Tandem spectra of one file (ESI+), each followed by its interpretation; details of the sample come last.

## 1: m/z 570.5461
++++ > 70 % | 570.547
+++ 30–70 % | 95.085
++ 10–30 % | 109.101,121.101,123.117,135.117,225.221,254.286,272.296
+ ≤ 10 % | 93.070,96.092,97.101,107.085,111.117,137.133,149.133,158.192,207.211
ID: Best ion formula, uncertain: C35H72NO4+. A better scan would help confirm this. (p = 0.69). tR 1358 s.

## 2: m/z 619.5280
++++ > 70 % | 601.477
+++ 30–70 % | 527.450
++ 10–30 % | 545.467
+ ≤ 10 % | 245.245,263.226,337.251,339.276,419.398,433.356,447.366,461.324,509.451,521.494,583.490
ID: Composition C39H71O5+; not identified further. A better scan would help confirm this. Much of the strong signal is not assigned to this ion. tR 1345 s.

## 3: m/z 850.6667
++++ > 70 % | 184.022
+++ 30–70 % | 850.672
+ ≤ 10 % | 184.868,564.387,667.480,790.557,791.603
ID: Best ion formula, uncertain: C50H93NO7P+. A better scan would help confirm this. Much of the strong signal is not assigned to this ion. tR 1371 s.

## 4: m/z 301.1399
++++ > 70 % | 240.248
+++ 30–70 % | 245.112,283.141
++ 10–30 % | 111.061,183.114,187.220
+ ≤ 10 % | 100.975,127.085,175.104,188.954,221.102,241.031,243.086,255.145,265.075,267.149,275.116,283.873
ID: Composition C16H22NaO4+; not identified further. Another ion of the same compound would help confirm this. tR 1352 s.

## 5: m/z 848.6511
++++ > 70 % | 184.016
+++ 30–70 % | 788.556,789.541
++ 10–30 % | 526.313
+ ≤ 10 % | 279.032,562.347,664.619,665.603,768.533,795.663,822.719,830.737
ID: Best ion formula, uncertain: C50H91NO7P+. A better scan would help confirm this. Much of the strong signal is not assigned to this ion. tR 1362 s.

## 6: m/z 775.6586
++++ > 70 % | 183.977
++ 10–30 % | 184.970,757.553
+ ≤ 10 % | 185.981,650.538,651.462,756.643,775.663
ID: Best ion formula, uncertain: C44H90N2O6P+. What was isolated is the M+2 isotope of that ion. tR 1362 s.

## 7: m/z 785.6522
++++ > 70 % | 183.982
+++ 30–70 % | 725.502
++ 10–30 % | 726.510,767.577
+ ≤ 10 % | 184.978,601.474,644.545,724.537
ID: Best ion formula, uncertain: C45H90N2O6P+. A better scan would help confirm this. Much of the strong signal is not assigned to this ion. tR 1349 s.

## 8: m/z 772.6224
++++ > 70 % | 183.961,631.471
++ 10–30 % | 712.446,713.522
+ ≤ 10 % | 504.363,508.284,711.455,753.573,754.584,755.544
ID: Best ion formula, uncertain: C44H87NO7P+. A better scan would help confirm this. Much of the strong signal is not assigned to this ion. tR 1370 s.

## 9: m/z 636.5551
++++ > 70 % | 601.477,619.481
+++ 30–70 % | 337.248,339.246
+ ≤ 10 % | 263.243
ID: Best ion formula, uncertain: C39H74NO5+. Another ion of the same compound would help confirm this. Much of the strong signal is not assigned to this ion. tR 1341 s.

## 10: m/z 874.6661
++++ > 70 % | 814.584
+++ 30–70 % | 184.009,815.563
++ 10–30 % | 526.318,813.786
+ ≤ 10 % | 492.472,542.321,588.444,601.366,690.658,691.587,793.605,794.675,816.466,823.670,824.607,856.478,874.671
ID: Best ion formula, uncertain: C52H93NO7P+. A better scan would help confirm this. Much of the strong signal is not assigned to this ion. tR 1372 s.

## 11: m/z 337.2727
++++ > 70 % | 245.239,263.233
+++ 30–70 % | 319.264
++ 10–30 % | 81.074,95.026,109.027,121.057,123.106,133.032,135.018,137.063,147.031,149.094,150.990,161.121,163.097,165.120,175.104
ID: Neutral losses: H2O to 319.264. Best ion formula, uncertain: C21H37O3+. Much of the strong signal is not assigned to this ion. tR 1347 s.

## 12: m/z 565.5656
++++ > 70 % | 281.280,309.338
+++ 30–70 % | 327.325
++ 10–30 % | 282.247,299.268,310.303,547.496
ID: Composition C36H73N2O2+; not identified further. A better scan would help confirm this. tR 1367 s.

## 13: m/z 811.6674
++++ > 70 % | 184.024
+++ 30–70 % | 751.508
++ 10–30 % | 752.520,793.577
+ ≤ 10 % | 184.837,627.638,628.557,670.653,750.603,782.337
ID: Best ion formula, uncertain: C47H92N2O6P+. A better scan would help confirm this. tR 1353 s.

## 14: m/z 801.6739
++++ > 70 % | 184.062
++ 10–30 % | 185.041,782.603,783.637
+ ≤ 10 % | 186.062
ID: Best ion formula, uncertain: C46H92N2O6P+. What was isolated is the M+2 isotope of that ion. tR 1355 s.

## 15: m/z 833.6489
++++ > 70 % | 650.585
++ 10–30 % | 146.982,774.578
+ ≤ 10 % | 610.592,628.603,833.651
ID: Neutral losses: C3H9N to 774.578. Likely the lipid SM 42:3;O2 (C47H91N2O6P, [M+Na]+). (p = 0.82). tR 1340 s.

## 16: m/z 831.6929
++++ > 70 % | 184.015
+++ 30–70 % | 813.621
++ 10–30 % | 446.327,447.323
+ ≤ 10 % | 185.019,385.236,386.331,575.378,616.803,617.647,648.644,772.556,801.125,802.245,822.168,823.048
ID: Best ion formula, uncertain: C47H96N2O7P+. A better scan would help confirm this. (p = 0.81). tR 1360 s.

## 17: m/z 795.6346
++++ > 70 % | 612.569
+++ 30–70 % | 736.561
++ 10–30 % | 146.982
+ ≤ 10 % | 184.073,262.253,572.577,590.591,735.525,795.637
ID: Neutral losses: C3H9N to 736.561. C44H89N2NaO6P+; most likely C44H89N2O6P as [M+Na]+. No structure assigned. Likely class: Sphingolipids. (p = 0.76). tR 1367 s.

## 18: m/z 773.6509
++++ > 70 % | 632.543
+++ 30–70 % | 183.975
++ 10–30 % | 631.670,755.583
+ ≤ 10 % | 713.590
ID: Best ion formula, uncertain: C44H90N2O6P+. A better scan would help confirm this. tR 1351 s.

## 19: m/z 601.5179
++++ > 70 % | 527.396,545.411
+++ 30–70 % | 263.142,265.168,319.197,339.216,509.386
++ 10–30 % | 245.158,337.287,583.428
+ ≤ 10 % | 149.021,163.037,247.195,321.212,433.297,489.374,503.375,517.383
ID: Best ion formula, uncertain: C39H69O4+. A better scan would help confirm this. Much of the strong signal is not assigned to this ion. tR 1343 s.

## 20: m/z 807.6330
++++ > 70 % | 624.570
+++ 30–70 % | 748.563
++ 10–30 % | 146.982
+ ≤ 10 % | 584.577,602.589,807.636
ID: Neutral losses: C3H9N to 748.563. A weak lead: SM 40:2;O2, C45H89N2O6P, [M+Na]+. (p = 0.51). tR 1334 s.

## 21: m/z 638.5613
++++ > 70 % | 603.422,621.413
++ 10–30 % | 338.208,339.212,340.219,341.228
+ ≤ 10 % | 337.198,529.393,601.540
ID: Best ion formula, uncertain: C39H74NO5+. What was isolated is the M+2 isotope of that ion. tR 1345 s.

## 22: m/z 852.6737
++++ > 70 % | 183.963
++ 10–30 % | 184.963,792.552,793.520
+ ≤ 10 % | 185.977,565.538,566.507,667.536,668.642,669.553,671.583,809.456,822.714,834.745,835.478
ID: Best ion formula, uncertain: C50H93NO7P+. What was isolated is the M+2 isotope of that ion. tR 1374 s.

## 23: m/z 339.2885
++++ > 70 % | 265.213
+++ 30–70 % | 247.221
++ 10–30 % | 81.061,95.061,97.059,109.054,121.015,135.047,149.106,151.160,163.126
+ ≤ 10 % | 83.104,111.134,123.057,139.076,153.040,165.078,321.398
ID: Best ion formula, uncertain: C21H39O3+. A better scan would help confirm this. Much of the strong signal is not assigned to this ion. tR 1347 s.

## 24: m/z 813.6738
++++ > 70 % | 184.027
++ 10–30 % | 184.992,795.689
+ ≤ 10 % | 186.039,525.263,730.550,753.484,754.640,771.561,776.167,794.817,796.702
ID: Best ion formula, uncertain: C47H92N2O6P+. What was isolated is the M+2 isotope of that ion. tR 1347 s.

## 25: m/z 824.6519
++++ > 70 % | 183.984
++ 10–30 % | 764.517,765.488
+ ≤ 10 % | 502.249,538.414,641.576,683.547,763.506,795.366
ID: Best ion formula, uncertain: C48H91NO7P+. A better scan would help confirm this. Much of the strong signal is not assigned to this ion. tR 1374 s.

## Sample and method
Species: Homo sapiens
Instrument: LTQ Velos ETD
Clinical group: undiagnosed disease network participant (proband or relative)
Method: LC-MS/MS lipidomics positive mode
Material: blood plasma
Dataset: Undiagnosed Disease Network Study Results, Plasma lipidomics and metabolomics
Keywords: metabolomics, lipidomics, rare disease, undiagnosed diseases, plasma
